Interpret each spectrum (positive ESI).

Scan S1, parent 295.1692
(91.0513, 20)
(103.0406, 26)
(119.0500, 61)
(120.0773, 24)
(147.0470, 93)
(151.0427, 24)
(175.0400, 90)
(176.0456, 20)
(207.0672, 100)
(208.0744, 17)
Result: Tentative composition C15H23N2O4+. A better scan would help confirm this. RT 1.5 min.
Possible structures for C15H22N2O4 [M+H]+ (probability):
Sinapoylputrescine, COc1cc(C=CC(=O)NCCCCN)cc(OC)c1O: 34%
none of these: 66%

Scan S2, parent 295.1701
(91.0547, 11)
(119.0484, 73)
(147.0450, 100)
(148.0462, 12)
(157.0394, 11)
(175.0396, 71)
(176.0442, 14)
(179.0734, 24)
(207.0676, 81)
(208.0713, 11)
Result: [M+H]+ of C15H22N2O4, probably Sinapoylputrescine, COc1cc(C=CC(=O)NCCCCN)cc(OC)c1O. RT 1.7 min.
Possible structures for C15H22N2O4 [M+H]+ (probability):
Sinapoylputrescine, COc1cc(C=CC(=O)NCCCCN)cc(OC)c1O: 76%
none of these: 24%

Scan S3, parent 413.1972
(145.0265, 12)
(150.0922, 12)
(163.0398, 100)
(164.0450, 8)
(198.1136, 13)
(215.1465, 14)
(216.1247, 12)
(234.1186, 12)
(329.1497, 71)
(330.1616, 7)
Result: Ion C19H29N2O8+, likely [M+H]+ of C19H28N2O8; structure open. A better scan would help confirm this. RT 0.7 min.
Possible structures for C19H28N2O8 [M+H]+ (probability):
O=C(C=Cc1ccc(O)c(O)c1)NCCCCNCC(=O)C(O)C(O)C(O)CO (in silico): 13%
none of these: 87%

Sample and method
Organisms in the study include: Solanum lycopersicum, Capsicum annuum, Solanum umbelliferum
MS platform: micrOTOF-Q II
Preparation in this study: Tissue extracted in 2:2:1 ethyl acetate:methanol:water with bead beating, dried, resuspended in 9:1 methanol:water; Agilent 1290 UHPLC, C18 Kinetex column, Bruker QTOF ESI positive, DDA.
Sample metadata: extract: ethyl acetate:methanol:water 2:2:1; material: stem
Study: 3D Nightshades MTQ
Accession: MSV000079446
